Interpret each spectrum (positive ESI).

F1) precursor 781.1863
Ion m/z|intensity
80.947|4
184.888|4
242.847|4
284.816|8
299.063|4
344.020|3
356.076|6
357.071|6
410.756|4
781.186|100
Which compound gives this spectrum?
Reads as siloxane background ion. This scan alone may not settle the call. Retention time: 584 s.

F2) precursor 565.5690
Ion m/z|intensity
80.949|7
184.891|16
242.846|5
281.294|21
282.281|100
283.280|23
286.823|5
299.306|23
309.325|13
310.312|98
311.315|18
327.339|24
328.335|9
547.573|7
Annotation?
Likely N-[2-(hexadecanoylamino)ethyl]octadecanamide, CCCCCCCCCCCCCCCCCC(=O)NCCNC(=O)CCCCCCCCCCCCCCC or a close isomer (C36H72N2O2, [M+H]+). Class: Fatty Acyls. Retention time: 548 s.
Possible structures for C36H72N2O2 [M+H]+ (probability): N-[2-(hexadecanoylamino)ethyl]octadecanamide, CCCCCCCCCCCCCCCCCC(=O)NCCNC(=O)CCCCCCCCCCCCCCC, p=73%; other, p=27%

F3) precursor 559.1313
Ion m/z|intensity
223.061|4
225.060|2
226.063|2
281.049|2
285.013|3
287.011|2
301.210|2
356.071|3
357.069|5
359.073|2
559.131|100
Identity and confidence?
Reads as siloxane background ion. This scan alone may not settle the call. Retention time: 493 s.

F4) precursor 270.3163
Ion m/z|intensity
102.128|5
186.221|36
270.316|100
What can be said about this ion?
Composition C18H40N+; not identified further. Class: Organonitrogen compounds. Retention time: 618 s.

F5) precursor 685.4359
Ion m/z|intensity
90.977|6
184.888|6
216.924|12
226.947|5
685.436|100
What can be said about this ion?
Composition C42H63NaO4P+; not identified further. This ion alone may not settle the call. Retention time: 650 s.

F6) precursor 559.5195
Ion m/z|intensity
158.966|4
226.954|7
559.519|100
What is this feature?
Reads as inorganic or metal-containing ion. This scan alone may not settle the call. Retention time: 714 s.

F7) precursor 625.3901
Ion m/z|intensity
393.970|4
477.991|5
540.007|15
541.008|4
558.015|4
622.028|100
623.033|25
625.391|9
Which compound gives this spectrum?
Composition C32H58NaO10+; not identified further. This ion alone may not settle the call. Much of the strong signal is not assigned to this ion. Retention time: 395 s.

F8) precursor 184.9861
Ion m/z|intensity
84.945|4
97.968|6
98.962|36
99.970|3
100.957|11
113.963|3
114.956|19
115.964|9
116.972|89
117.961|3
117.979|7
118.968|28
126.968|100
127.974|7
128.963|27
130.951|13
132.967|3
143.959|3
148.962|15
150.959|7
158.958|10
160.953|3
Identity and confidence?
Reads as inorganic or metal-containing ion. Retention time: 733 s.

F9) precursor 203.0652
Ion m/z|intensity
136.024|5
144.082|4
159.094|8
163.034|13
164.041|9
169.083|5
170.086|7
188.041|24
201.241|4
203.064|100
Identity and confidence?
Composition C11H11N2S+; not identified further. This scan alone may not settle the call. Retention time: 724 s.
Possible structures for C11H10N2S [M+H]+ (probability): 1,6-dimethyl-[1,3]thiazolo[3,2-a]benzimidazole, Cc1ccc2c(c1)nc1scc(C)n12, p=12%; Cc1ccc2nc3scc(C)n3c2c1 (in silico), p=5%; other, p=83%

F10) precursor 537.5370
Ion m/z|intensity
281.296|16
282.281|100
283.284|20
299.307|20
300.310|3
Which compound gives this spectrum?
Main product ions: 299.307 C18H39N2O+, 282.281 C18H36NO+, 281.296 C18H37N2+. Tentatively N-[2-(hexadecanoylamino)ethyl]hexadecanamide, CCCCCCCCCCCCCCCC(=O)NCCNC(=O)CCCCCCCCCCCCCCC or a related isomer (C34H68N2O2, [M+H]+). Class: Fatty Acyls. Retention time: 679 s.
Possible structures for C34H68N2O2 [M+H]+ (probability): N-[2-(hexadecanoylamino)ethyl]hexadecanamide, CCCCCCCCCCCCCCCC(=O)NCCNC(=O)CCCCCCCCCCCCCCC, p=68%; other, p=32%

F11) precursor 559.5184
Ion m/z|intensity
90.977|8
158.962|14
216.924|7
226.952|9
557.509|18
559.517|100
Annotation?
Reads as inorganic or metal-containing ion. This scan alone may not settle the call. Retention time: 658 s.

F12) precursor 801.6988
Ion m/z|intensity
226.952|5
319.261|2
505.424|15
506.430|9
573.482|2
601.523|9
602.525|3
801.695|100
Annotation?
C51H93O6+; most likely C51H92O6 as [M+H]+. No structure assigned. Class: Glycerolipids. Retention time: 701 s.

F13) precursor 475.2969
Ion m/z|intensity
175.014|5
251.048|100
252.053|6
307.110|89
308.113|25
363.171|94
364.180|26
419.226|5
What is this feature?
C28H44O4P+; most likely C28H43O4P as [M+H]+. No structure assigned. Class: Organic phosphoric acids and derivatives. Retention time: 464 s.
Possible structures for C28H43O4P [M+H]+ (probability): bis(2,4-ditert-butylphenyl) hydrogen phosphate, CC(C)(C)c1ccc(OP(=O)(O)Oc2ccc(C(C)(C)C)cc2C(C)(C)C)c(C(C)(C)C)c1, p=30%; bis(2,6-ditert-butylphenyl) hydrogen phosphate, CC(C)(C)c1cccc(C(C)(C)C)c1OP(=O)(O)Oc1c(C(C)(C)C)cccc1C(C)(C)C, p=7%; CC(C)(C)CC(C)(C)c1ccc(OP(=O)(O)Oc2ccc(C(C)(C)CC(C)(C)C)cc2)cc1, p=4%; bis(3,5-ditert-butylphenyl) hydrogen phosphate, CC(C)(C)c1cc(OP(=O)(O)Oc2cc(C(C)(C)C)cc(C(C)(C)C)c2)cc(C(C)(C)C)c1, p=3%; other, p=56%

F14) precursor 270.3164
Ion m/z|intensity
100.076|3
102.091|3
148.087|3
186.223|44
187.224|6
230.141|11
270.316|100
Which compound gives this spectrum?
Best ion formula, uncertain: C18H40N+. Class: Organonitrogen compounds. Retention time: 728 s.

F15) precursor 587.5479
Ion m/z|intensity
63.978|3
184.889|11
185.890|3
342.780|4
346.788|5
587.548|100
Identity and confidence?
Composition C36H72N2NaO2+; not identified further. This ion alone may not settle the call. Retention time: 553 s.

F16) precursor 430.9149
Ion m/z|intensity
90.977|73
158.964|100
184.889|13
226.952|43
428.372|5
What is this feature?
Likely salt cluster ion: C6H6O12Na7+. Retention time: 729 s.

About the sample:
Acquired on: maXis
This injection: method: C18 RP-UHPLC, Bruker maXis Impact; run type: blank
Study: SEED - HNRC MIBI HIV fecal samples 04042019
Tags: CMI, SEED, HIV, fecal, Human
MassIVE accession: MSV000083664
